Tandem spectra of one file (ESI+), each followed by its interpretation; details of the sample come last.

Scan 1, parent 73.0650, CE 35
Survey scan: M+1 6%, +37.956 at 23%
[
53.8634:28
55.0545:100 <C4H7+ loss of H2O>
55.0829:26
55.8872:26
73.0652:58 <precursor>
]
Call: Composition C4H9O+; not identified further. RT = 261 s.
Chance of each structure for C4H8O [M+H]+: 2-methylpropanal, CC(C)C=O: 0.14; Butanone, CCC(C)=O: 0.07; Butanal, CCCC=O: 0.04; none of these: 0.75

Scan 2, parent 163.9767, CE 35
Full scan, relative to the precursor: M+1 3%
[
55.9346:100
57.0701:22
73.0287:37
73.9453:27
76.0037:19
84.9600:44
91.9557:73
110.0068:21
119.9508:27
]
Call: Likely inorganic or metal-containing ion. RT = 259 s

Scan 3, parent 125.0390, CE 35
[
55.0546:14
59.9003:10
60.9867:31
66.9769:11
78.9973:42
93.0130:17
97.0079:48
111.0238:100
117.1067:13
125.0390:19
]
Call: Likely aluminium adduct ion: AlC2H10O4+. The spectrum may be mixed. RT = 256 s

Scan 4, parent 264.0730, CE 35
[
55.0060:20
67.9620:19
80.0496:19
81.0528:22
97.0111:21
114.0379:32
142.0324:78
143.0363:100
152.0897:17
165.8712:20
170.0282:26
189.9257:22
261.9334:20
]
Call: Composition C9H15N2O5S+; not identified further. Class: Carboxylic acids and derivatives. What was isolated is the M+1 isotope of that ion. RT = 257 s

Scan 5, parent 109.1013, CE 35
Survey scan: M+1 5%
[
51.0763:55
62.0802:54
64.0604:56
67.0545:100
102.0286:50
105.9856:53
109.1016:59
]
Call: Composition C8H13+; not identified further. A better scan would help confirm this. RT = 258 s

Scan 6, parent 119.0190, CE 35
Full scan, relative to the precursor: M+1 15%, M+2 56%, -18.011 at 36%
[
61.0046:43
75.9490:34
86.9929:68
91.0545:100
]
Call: Likely magnesium adduct ion: MgC2H7O4+. A better scan would help confirm this. RT = 257 s

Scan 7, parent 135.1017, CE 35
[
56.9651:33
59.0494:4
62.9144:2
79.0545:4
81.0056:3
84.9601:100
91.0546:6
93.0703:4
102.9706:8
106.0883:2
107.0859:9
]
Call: Ion formula probably C6H15O3+. Much of the strong signal is not assigned to this ion. The spectrum may be mixed. RT = 257 s

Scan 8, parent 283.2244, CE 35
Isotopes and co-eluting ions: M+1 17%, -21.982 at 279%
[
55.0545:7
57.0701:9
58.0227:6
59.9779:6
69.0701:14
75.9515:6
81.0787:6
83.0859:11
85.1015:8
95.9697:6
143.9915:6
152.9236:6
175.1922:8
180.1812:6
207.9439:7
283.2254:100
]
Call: Composition C15H32NaO3+; not identified further. Another ion of the same compound would help confirm this. RT = 259 s

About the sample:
Source: Vibrio cholerae
Acquired on: Thermo Fusion Orbitrap
Material: bacterial cells
Strain: N16961 background
Method: rp pos
This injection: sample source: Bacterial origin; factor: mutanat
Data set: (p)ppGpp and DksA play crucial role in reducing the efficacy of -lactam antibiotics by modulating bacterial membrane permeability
